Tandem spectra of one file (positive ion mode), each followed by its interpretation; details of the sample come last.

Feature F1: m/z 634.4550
121.074 113
133.095 127
147.086 79
149.102 56
163.120 53
165.095 199
177.118 64
191.113 49
209.124 68
247.210 999 C17H27O+
248.214 146
273.222 61 C19H29O+
289.254 49 C20H33O+
291.236 887 C19H31O2+
292.237 233
335.260 52 C21H35O3+
359.206 51 C18H31O7+
Annotation: Tentatively Nonoxynol-9, CCCCCCCCCc1ccc(OCCOCCOCCOCCOCCOCCOCCOCCOCCO)cc1 or a related isomer (C33H60O10, [M+NH4]+). It comes off at 7.6 min.
Structure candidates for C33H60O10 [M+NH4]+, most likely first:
Nonoxynol-9, CCCCCCCCCc1ccc(OCCOCCOCCOCCOCCOCCOCCOCCOCCO)cc1, p=0.39
none of these, p=0.61

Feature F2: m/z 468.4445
102.100 76
311.299 515 C20H39O2+
312.303 188
328.325 150 C20H42NO2+
329.329 41
368.356 999 C23H46NO2+
369.361 201
468.442 282 precursor
Annotation: Tentatively CCCCCCCCCCCCCCCCCC(=O)OCCN1C(C)(C)CC(O)CC1(C)C or a related isomer (C29H57NO3, [M+H]+). This scan alone may not settle the call. It comes off at 8.9 min.
Structure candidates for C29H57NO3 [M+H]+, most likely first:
CCCCCCCCCCCCCCCCCC(=O)OCCN1C(C)(C)CC(O)CC1(C)C, p=0.53
none of these, p=0.47

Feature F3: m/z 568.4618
102.101 72
123.126 65
311.299 324 C20H39O2+
312.302 109
368.355 999 C23H46NO2+
369.359 239
394.368 67 C25H48NO2+
568.454 65 precursor
Annotation: C33H62NO6+; most likely C33H61NO6 as [M+H]+. No structure assigned. It comes off at 8.9 min.
Structure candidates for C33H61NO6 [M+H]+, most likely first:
CCCCCCCCCCCCCCCCCC(=O)OCCN1C(C)(C)CC(OC(=O)CCC(=O)O)CC1(C)C (in silico), p=0.22
none of these, p=0.78

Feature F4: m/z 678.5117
109.110 58
123.125 77
219.213 64 C16H27+
237.226 117
238.229 48
239.241 91
268.268 139
280.267 55 C18H34NO+
282.285 74
299.261 112 C18H35O3+
311.261 47 C19H35O3+
313.274 48 C19H37O3+
509.455 58
535.472 777
536.474 260
537.487 999 C34H65O4+
538.490 423
539.491 46
Annotation: C36H73NO8P+; most likely C36H72NO8P as [M+H]+. No structure assigned. This scan alone may not settle the call. It comes off at 8.9 min.

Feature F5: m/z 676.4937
109.109 46
135.127 45
149.066 47
163.120 83
219.182 163
237.224 98 C16H29O+
239.242 58
267.125 766 C14H19O5+
268.129 127
268.270 97
299.259 69 C18H35O3+
311.263 62
313.271 56
323.188 999 C18H27O5+
324.195 194
379.245 60
415.174 253
416.183 53
433.188 175
434.192 55
471.237 137
472.240 69
527.298 125
528.304 51
535.471 880 C34H63O4+
536.475 319
537.485 964
538.490 284
Annotation: C36H71NO8P+; most likely C36H70NO8P as [M+H]+. No structure assigned. Likely class: Glycerophospholipids. This scan alone may not settle the call. It comes off at 9.0 min.

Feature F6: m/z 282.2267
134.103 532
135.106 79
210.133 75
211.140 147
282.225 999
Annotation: Ion formula probably C17H32NS+. It comes off at 9.3 min.

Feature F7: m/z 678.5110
237.225 53 C16H29O+
239.240 69 C16H31O+
268.267 130 C17H34NO+
299.263 69
313.279 58
535.469 700
536.475 279
537.485 999
538.490 358
539.492 86
Annotation: C36H73NO8P+; most likely C36H72NO8P as [M+H]+. No structure assigned. Likely class: Glycerophospholipids. This scan alone may not settle the call. It comes off at 10.4 min.

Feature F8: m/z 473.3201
249.072 205
305.134 452 C17H22O3P+
306.137 94
361.195 999 C21H30O3P+
362.200 176
417.259 57 C25H38O3P+ (C4H8 lost)
Annotation: C29H46O3P+; most likely C29H45O3P as [M+H]+. No structure assigned. Likely class: Benzene and substituted derivatives. This scan alone may not settle the call. It comes off at 10.5 min.
Structure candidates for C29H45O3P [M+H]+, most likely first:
bis(2,4-ditert-butylphenyl) methyl phosphite, COP(Oc1ccc(C(C)(C)C)cc1C(C)(C)C)Oc1ccc(C(C)(C)C)cc1C(C)(C)C, p=0.24
CC(C)(C)c1ccc(OP(C)(=O)Oc2ccc(C(C)(C)C)cc2C(C)(C)C)c(C(C)(C)C)c1, p=0.07
Cc1cc(C(C)(C)C)c(OP(O)Oc2ccc(C(C)(C)C)cc2C(C)(C)C)c(C(C)(C)C)c1, p=0.03
none of these, p=0.66

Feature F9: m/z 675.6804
226.226 47
237.227 43
240.237 47
268.268 76 C17H34NO+
282.284 42 C18H36NO+
303.309 233 C22H39+
304.312 62
321.317 415 C22H41O+
322.322 98
338.343 999 C22H44NO+
339.347 200
535.470 231
536.475 87
537.486 350
538.490 66
Annotation: Ion formula C44H87N2O2+; adduct and structure open. This scan alone may not settle the call. It comes off at 10.6 min.

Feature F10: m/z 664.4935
268.266 117 C17H34NO+
299.259 83 C18H35O3+
523.470 999
524.475 306
525.476 65
Annotation: Ion formula probably C35H71NO8P+. This scan alone may not settle the call. It comes off at 11.0 min.

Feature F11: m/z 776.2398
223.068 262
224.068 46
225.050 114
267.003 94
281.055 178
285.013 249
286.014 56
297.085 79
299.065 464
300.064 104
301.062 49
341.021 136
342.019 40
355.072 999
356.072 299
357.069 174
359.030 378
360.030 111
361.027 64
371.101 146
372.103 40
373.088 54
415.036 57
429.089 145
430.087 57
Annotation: Reads as siloxane background ion. It comes off at 11.2 min.

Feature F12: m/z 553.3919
263.197 58 C15H28NaO2+
313.183 999
314.185 121
315.182 40
551.368 45
553.385 105
Annotation: C30H58NaO5S+; most likely C30H58O5S as [M+Na]+. No structure assigned. It comes off at 11.5 min.
Structure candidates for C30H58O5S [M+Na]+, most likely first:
Didodecyl 3,3'-sulphinylbispropionate, CCCCCCCCCCCCOC(=O)CC[S+]([O-])CCC(=O)OCCCCCCCCCCCC, p=0.37
none of these, p=0.63

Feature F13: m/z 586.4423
306.127 67
362.189 173 C20H29NO3P+
363.192 43
418.249 326 C24H37NO3P+
419.251 100
474.312 999 C28H45NO3P+
475.315 270
530.372 282
531.376 116
Annotation: C36H61NO3P+; most likely C36H60NO3P as [M+H]+. No structure assigned. Likely class: Benzene and substituted derivatives. This scan alone may not settle the call. It comes off at 11.8 min.

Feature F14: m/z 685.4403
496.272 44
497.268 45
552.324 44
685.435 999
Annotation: Ion formula probably C42H63NaO4P+. This ion alone may not settle the call. It comes off at 12.3 min.

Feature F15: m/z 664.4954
225.228 50
268.266 110 C17H34NO+
299.261 108 C18H35O3+
523.471 999
524.472 349
525.476 60
Annotation: Ion formula probably C35H71NO8P+. This scan alone may not settle the call. It comes off at 13.1 min.

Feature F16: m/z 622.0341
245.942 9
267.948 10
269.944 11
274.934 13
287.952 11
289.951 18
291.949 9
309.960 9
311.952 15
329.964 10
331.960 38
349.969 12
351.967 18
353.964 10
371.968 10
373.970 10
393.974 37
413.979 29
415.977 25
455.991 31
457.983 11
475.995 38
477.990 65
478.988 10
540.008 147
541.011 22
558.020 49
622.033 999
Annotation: Reads as inorganic or metal-containing ion. This scan alone may not settle the call. It comes off at 14.0 min.

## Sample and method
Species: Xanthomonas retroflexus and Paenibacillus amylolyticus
Acquired on: microTOF LC
Study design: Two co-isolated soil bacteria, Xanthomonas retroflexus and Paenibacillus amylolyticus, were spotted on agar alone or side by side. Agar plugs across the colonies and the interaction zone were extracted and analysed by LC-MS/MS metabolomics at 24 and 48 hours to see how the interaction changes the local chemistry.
Medium: 50% tryptic soy agar
Treatment: co-culture interaction zone
Time: 24 h
Extract: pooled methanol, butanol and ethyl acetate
Dataset: Two-Species interaction through pH stabilisation
